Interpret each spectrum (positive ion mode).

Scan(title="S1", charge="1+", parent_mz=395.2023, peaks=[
    (84.081,0.07,"C5H10N+"),
    (86.096,0.11,"C5H12N+"),
    (98.060,0.09,"C5H8NO+"),
    (99.044,0.08,"C5H7O2+"),
    (104.987,0.06),
    (110.072,0.08),
    (111.044,0.18,"C6H7O2+"),
    (117.054,0.05,"C5H9O3+"),
    (120.066,0.12,"C4H10NO3+"),
    (126.055,1.00,"C6H8NO2+"),
    (128.107,0.10,"C7H14NO+"),
    (129.054,0.07,"C6H9O3+"),
    (132.101,0.07,"C6H14NO2+"),
    (187.108,0.08,"C8H15N2O3+"),
    (189.076,0.37,"C8H13O5+"),
    (207.086,0.21,"C8H15O6+"),
    (233.151,0.05,"C10H21N2O4+"),
    (235.107,0.06),
    (275.161,0.05,"C12H23N2O5+"),
    (299.158,0.05),
    (311.158,0.28),
    (314.122,0.23),
    (341.170,0.07,"C16H25N2O6+"),
    (377.188,0.08),
    (389.735,0.07),
    (395.200,0.16,"C16H31N2O9+ precursor")
])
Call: Tentative composition C16H31N2O9+. Confidence 0.65. Eluted at 1.0 min.

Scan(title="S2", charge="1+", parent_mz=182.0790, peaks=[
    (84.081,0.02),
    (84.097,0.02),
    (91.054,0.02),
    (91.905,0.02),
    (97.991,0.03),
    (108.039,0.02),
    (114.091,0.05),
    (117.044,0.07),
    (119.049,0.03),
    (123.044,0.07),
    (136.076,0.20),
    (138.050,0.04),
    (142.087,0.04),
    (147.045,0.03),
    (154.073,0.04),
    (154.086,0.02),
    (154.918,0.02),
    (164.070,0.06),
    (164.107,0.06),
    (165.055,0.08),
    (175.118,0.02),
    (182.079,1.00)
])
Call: Tentative composition C7H13NNaO3+. A better scan would help confirm this. Eluted at 1.0 min.

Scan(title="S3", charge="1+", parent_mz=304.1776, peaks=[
    (86.097,0.19,"C5H12N+"),
    (91.054,0.02),
    (98.060,0.07,"C5H8NO+"),
    (120.081,0.04,"C8H10N+"),
    (127.050,0.06,"C5H7N2O2+"),
    (132.102,0.11,"C6H14NO2+"),
    (143.118,0.05,"C7H15N2O+"),
    (145.061,0.06),
    (172.112,0.02),
    (173.056,0.07),
    (175.087,0.03),
    (189.123,0.02),
    (200.107,0.05,"C13H14NO+"),
    (216.150,0.03),
    (217.134,0.28,"C13H17N2O+"),
    (240.135,0.06),
    (244.145,0.06,"C14H18N3O+"),
    (245.129,0.94,"C14H17N2O2+"),
    (247.130,0.02),
    (287.150,0.15,"C15H19N4O2+"),
    (304.177,1.00,"C15H22N5O2+ precursor")
])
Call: [M+H]+ of C15H21N5O2; probably N=C(N)NCCCC1NC(=O)C(Cc2ccccc2)NC1=O or a near isomer. Class: Carboxylic acids and derivatives. Confidence 0.72. Eluted at 1.0 min.
Possible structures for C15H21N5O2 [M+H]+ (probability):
  N=C(N)NCCCC1NC(=O)C(Cc2ccccc2)NC1=O 0.72
  something else 0.28

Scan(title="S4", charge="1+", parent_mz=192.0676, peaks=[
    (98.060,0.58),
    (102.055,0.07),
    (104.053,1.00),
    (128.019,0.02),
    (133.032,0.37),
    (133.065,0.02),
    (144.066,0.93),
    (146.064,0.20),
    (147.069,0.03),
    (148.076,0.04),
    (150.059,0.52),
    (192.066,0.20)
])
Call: By mass alone: 144.066 C6H10NO3+, 102.055 C4H8NO2+, 98.060 C5H8NO+. Eluted at 1.1 min.

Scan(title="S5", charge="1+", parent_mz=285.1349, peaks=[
    (82.053,0.03),
    (83.061,0.04,"C4H7N2+"),
    (95.061,0.01),
    (110.071,0.51,"C5H8N3+"),
    (120.081,0.12,"C8H10N+"),
    (126.092,0.01),
    (130.065,0.01),
    (138.066,0.02,"C6H8N3O+"),
    (166.061,0.14,"C7H8N3O2+"),
    (212.118,0.25,"C13H14N3+"),
    (216.055,0.03),
    (224.118,0.02,"C14H14N3+"),
    (234.065,0.03),
    (240.113,0.02),
    (257.140,0.15,"C14H17N4O+"),
    (268.108,0.10,"C15H14N3O2+"),
    (285.135,1.00,"C15H17N4O2+ precursor")
])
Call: [M+H]+ of C15H16N4O2; probably CYCLO(-HIS-PHE), O=C1NC(Cc2cnc[nH]2)C(=O)NC1Cc1ccccc1 or a near isomer. Class: Carboxylic acids and derivatives. Confidence 0.71. Eluted at 1.1 min.
Possible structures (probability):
  CYCLO(-HIS-PHE), O=C1NC(Cc2cnc[nH]2)C(=O)NC1Cc1ccccc1 as [M+H]+ 0.71
  Phe-his, NC(Cc1ccccc1)C(=O)NC(Cc1cnc[nH]1)C(=O)O as [M+H-H2O]+ 0.09
  something else 0.20

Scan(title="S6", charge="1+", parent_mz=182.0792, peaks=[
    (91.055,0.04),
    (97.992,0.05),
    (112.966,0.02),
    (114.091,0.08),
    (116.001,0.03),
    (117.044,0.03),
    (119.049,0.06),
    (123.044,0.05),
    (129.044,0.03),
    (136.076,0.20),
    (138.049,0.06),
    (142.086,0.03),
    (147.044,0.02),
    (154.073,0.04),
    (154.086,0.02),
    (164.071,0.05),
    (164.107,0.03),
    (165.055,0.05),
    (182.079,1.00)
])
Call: Tentative composition C7H13NNaO3+. A better scan would help confirm this. Eluted at 1.1 min.

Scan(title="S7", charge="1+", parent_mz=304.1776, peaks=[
    (86.097,0.06,"C5H12N+"),
    (91.054,0.03),
    (98.060,0.08,"C5H8NO+"),
    (120.081,0.05,"C8H10N+"),
    (132.102,0.03),
    (173.056,0.03),
    (175.087,0.03),
    (200.107,0.05,"C13H14NO+"),
    (216.150,0.03),
    (217.134,0.26,"C13H17N2O+"),
    (244.145,0.05,"C14H18N3O+"),
    (245.129,0.95,"C14H17N2O2+"),
    (287.150,0.15,"C15H19N4O2+"),
    (304.177,1.00,"C15H22N5O2+ precursor")
])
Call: [M+H]+ of C15H21N5O2; probably N=C(N)NCCCC1NC(=O)C(Cc2ccccc2)NC1=O or a near isomer. Class: Carboxylic acids and derivatives. Confidence 0.75. Eluted at 1.1 min.
Possible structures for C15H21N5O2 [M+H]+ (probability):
  N=C(N)NCCCC1NC(=O)C(Cc2ccccc2)NC1=O 0.75
  something else 0.25

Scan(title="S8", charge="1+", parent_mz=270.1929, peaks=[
    (86.097,0.02),
    (98.060,0.04,"C5H8NO+"),
    (182.165,0.02),
    (183.150,0.22,"C10H19N2O+"),
    (210.160,0.03,"C11H20N3O+"),
    (211.145,0.80,"C11H19N2O2+"),
    (253.166,0.15,"C12H21N4O2+"),
    (270.193,1.00,"C12H24N5O2+ precursor")
])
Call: Tentatively cyclo(L-Leu-Arg), CC(C)CC1NC(=O)C(CCCNC(=N)N)NC1=O or a related isomer (C12H23N5O2, [M+H]+). Class: Carboxylic acids and derivatives. Confidence 0.51. Eluted at 1.1 min.
Possible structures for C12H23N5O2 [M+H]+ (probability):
  cyclo(L-Leu-Arg), CC(C)CC1NC(=O)C(CCCNC(=N)N)NC1=O 0.36
  CCC(C)C1NC(=O)C(CCCNC(=N)N)NC1=O (in silico) 0.08
  something else 0.56

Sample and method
Organism or sample type: Bacillus subtilis
Mass spectrometer: Q Exactive
Data set: Bacillus-Fungus interaction IV
MassIVE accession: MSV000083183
